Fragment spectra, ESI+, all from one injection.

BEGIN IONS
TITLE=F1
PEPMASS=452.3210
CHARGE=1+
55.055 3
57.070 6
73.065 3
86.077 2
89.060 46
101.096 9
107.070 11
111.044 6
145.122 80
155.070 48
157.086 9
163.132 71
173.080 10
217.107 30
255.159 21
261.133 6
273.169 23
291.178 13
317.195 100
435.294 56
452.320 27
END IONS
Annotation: The ion is C22H46NO8+. RT 15.4 min.
Peak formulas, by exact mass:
- m/z 452.320 precursor
- m/z 435.294 C22H43O8+
- m/z 217.107 C10H17O5+
- m/z 173.080 C8H13O4+
- m/z 163.132 C8H19O3+
- m/z 157.086 C8H13O3+
- m/z 155.070 C8H11O3+
- m/z 145.122 C8H17O2+
- m/z 111.044 C6H7O2+
- m/z 107.070 C4H11O3+
- m/z 101.096 C6H13O+
- m/z 89.060 C4H9O2+
- m/z 57.070 C4H9+

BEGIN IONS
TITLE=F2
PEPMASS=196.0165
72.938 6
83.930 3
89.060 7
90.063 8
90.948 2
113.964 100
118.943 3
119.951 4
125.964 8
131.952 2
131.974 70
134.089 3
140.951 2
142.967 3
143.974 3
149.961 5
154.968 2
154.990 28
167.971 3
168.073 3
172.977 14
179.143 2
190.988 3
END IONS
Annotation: Likely inorganic or metal-containing ion. RT 14.9 min.

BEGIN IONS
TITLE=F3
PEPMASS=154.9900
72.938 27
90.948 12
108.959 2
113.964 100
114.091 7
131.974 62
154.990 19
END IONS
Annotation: Likely inorganic or metal-containing ion. RT 14.7 min.

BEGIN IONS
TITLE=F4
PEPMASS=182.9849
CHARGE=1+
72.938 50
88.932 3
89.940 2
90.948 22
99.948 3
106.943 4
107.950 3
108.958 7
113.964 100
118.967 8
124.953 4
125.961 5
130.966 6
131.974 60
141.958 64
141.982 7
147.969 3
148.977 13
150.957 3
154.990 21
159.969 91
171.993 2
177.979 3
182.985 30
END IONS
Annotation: Likely inorganic or metal-containing ion. RT 15.0 min.

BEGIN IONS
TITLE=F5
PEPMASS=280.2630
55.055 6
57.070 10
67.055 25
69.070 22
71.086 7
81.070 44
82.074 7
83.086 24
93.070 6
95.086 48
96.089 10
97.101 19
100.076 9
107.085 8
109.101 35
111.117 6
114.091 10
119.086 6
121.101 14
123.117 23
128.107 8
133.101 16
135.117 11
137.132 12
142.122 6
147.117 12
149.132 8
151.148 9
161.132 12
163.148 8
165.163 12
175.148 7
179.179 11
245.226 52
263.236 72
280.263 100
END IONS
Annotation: The ion is C18H34NO+. RT 15.3 min.
Peak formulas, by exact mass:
- m/z 280.263 precursor
- m/z 263.236 C18H31O+
- m/z 245.226 C18H29+
- m/z 179.179 C13H23+
- m/z 165.163 C12H21+
- m/z 163.148 C12H19+
- m/z 151.148 C11H19+
- m/z 149.132 C11H17+
- m/z 147.117 C11H15+
- m/z 142.122 C8H16NO+
- m/z 137.132 C10H17+
- m/z 135.117 C10H15+
- m/z 133.101 C10H13+
- m/z 128.107 C7H14NO+
- m/z 123.117 C9H15+
- m/z 121.101 C9H13+
- m/z 119.086 C9H11+
- m/z 114.091 C6H12NO+
- m/z 111.117 C8H15+
- m/z 109.101 C8H13+
- m/z 107.085 C8H11+
- m/z 100.076 C5H10NO+
- m/z 97.101 C7H13+
- m/z 95.086 C7H11+
- m/z 93.070 C7H9+
- m/z 83.086 C6H11+
- m/z 81.070 C6H9+
- m/z 71.086 C5H11+
- m/z 69.070 C5H9+
- m/z 67.055 C5H7+
- m/z 57.070 C4H9+
- m/z 55.055 C4H7+

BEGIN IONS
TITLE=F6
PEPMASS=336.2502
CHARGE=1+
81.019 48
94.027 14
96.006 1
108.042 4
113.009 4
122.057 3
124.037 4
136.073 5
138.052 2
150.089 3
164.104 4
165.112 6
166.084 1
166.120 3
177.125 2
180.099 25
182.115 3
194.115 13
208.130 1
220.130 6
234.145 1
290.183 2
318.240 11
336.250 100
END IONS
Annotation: Likely formula C18H35NO3 ([M+Na]+, ion C18H35NNaO3+). RT 15.1 min.
Peak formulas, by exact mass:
- m/z 336.250 precursor
- m/z 318.240 C18H33NNaO2+
- m/z 220.130 C11H19NNaO2+
- m/z 194.115 C9H17NNaO2+
- m/z 182.115 C8H17NNaO2+
- m/z 180.099 C8H15NNaO2+
- m/z 166.120 C8H17NNaO+
- m/z 164.104 C8H15NNaO+
- m/z 150.089 C7H13NNaO+
- m/z 136.073 C6H11NNaO+
- m/z 124.037 C4H7NNaO2+
- m/z 122.057 C5H9NNaO+
- m/z 108.042 C4H7NNaO+
- m/z 94.027 C3H5NNaO+

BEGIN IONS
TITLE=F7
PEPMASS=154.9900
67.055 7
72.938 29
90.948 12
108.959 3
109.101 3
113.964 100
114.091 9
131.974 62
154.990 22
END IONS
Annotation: Likely inorganic or metal-containing ion. RT 15.1 min.

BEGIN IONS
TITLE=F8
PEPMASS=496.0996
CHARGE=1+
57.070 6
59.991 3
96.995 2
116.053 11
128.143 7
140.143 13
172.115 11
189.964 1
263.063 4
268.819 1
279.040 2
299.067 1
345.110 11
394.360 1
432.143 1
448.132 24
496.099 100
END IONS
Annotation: Small ions: 140.143 C9H18N+, 128.143 C8H18N+. Formula: undetermined. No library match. RT 15.0 min.

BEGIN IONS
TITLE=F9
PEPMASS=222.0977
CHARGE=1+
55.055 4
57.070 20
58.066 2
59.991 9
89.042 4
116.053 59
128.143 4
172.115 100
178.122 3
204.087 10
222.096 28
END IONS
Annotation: [M+H]+ of C9H19NOS2; best candidate, uncertain: hydroxy N,N-dibutylcarbamodithioate, CCCCN(CCCC)C(=S)SO. RT 15.0 min.
Structure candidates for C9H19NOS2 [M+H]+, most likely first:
- hydroxy N,N-dibutylcarbamodithioate, CCCCN(CCCC)C(=S)SO, p=0.60
- none of these, p=0.40
Peak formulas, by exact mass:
- m/z 222.096 precursor
- m/z 204.087 C9H18NS2+
- m/z 172.115 C9H18NS+
- m/z 128.143 C8H18N+
- m/z 116.053 C5H10NS+
- m/z 59.991 CH2NS+
- m/z 57.070 C4H9+

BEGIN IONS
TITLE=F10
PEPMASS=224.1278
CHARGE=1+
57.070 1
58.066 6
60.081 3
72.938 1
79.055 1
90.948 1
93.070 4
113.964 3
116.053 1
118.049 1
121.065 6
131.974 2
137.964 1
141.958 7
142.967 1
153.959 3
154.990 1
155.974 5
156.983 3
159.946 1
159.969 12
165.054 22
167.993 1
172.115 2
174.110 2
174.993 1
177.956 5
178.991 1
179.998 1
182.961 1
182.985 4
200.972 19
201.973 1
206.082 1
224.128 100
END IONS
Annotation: Best ion formula, uncertain: C12H18NO3+. RT 15.1 min.

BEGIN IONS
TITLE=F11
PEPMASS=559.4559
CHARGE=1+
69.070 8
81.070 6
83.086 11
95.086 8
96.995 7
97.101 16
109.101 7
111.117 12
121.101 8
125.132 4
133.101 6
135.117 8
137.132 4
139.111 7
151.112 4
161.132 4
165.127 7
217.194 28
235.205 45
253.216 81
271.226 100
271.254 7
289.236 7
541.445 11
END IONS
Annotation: Likely formula C32H62O7 ([M+H]+, ion C32H63O7+). This scan alone may not settle the call. RT 15.4 min.
Structure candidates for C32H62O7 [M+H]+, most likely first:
- O=C(O)CCCCCCCCC(O)CCCCCCOC(=O)CCCCCCCCC(O)CCCCCCO, p=0.14
- O=C(O)CCCCCCCCC(CCCCCCO)OC(=O)CCCCCCCCC(O)CCCCCCO, p=0.05
- none of these, p=0.81
Peak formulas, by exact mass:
- m/z 541.445 C32H61O6+
- m/z 289.236 C16H33O4+
- m/z 271.226 C16H31O3+
- m/z 253.216 C16H29O2+
- m/z 235.205 C16H27O+
- m/z 217.194 C16H25+
- m/z 165.127 C11H17O+
- m/z 151.112 C10H15O+
- m/z 139.111 C9H15O+
- m/z 135.117 C10H15+
- m/z 133.101 C10H13+
- m/z 125.132 C9H17+
- m/z 121.101 C9H13+
- m/z 111.117 C8H15+
- m/z 109.101 C8H13+
- m/z 97.101 C7H13+
- m/z 95.086 C7H11+
- m/z 83.086 C6H11+
- m/z 81.070 C6H9+
- m/z 69.070 C5H9+

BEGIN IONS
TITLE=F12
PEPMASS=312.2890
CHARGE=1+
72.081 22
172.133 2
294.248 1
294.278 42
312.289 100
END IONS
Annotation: Likely formula C19H37NO2 ([M+H]+, ion C19H38NO2+). RT 14.7 min.
Structure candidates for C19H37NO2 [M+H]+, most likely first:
- O=C(CCCCCCCCCCCCCCO)N1CCCC1 (in silico), p=0.19
- none of these, p=0.81
Peak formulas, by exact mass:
- m/z 312.289 precursor
- m/z 294.278 C19H36NO+
- m/z 72.081 C4H10N+

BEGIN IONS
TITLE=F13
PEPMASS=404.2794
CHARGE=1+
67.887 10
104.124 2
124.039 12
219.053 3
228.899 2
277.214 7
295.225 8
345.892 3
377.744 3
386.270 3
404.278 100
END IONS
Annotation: Mass differences fit H2O to 386.270. Small ions: 124.039 C6H6NO2+. Formula: undetermined. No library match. RT 15.3 min.

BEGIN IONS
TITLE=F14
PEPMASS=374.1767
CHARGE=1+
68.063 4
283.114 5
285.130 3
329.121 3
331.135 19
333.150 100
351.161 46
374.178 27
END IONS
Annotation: Likely metal adduct ion. RT 15.2 min.

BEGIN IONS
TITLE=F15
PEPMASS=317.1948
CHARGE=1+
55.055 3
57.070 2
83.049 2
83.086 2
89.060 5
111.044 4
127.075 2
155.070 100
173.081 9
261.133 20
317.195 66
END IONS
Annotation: Best ion formula, uncertain: C16H29O6+. RT 15.4 min.
Structure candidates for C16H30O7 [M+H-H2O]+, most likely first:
- 6-[2-[2-(2-butoxyethoxy)ethoxy]ethoxy]-6-oxohexanoic acid, CCCCOCCOCCOCCOC(=O)CCCCC(=O)O, p=0.18
- CCCCOCCOCCOC(=O)CCCCC(=O)OCCO (in silico), p=0.06
- none of these, p=0.76
Peak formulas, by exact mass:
- m/z 317.195 precursor
- m/z 261.133 C12H21O6+
- m/z 173.081 C8H13O4+
- m/z 155.070 C8H11O3+
- m/z 89.060 C4H9O2+

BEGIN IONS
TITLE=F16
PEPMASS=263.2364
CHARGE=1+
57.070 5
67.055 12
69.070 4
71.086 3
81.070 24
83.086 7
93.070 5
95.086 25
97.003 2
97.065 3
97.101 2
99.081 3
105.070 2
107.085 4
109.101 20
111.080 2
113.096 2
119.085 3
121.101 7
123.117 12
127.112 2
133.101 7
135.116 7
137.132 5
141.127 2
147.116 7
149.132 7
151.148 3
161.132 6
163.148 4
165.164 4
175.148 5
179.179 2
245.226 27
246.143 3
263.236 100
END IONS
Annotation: The ion is C18H31O+. Likely class: Fatty Acyls. RT 14.9 min.
Peak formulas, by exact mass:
- m/z 263.236 precursor
- m/z 245.226 C18H29+
- m/z 179.179 C13H23+
- m/z 175.148 C13H19+
- m/z 165.164 C12H21+
- m/z 163.148 C12H19+
- m/z 161.132 C12H17+
- m/z 151.148 C11H19+
- m/z 149.132 C11H17+
- m/z 147.116 C11H15+
- m/z 141.127 C9H17O+
- m/z 137.132 C10H17+
- m/z 135.116 C10H15+
- m/z 133.101 C10H13+
- m/z 127.112 C8H15O+
- m/z 123.117 C9H15+
- m/z 121.101 C9H13+
- m/z 119.085 C9H11+
- m/z 113.096 C7H13O+
- m/z 111.080 C7H11O+
- m/z 109.101 C8H13+
- m/z 107.085 C8H11+
- m/z 105.070 C8H9+
- m/z 99.081 C6H11O+
- m/z 97.101 C7H13+
- m/z 97.065 C6H9O+
- m/z 95.086 C7H11+
- m/z 93.070 C7H9+
- m/z 83.086 C6H11+
- m/z 81.070 C6H9+
- m/z 71.086 C5H11+
- m/z 69.070 C5H9+
- m/z 67.055 C5H7+
- m/z 57.070 C4H9+

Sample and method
Organism: Solanum swartzianum
Instrument: Q Exactive Plus
Preparation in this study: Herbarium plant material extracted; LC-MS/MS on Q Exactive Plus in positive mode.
Material: herbarium plant specimen
Method: positive mode, Q Exactive Plus
Study: RFA Herbarium Solanum samples 2018
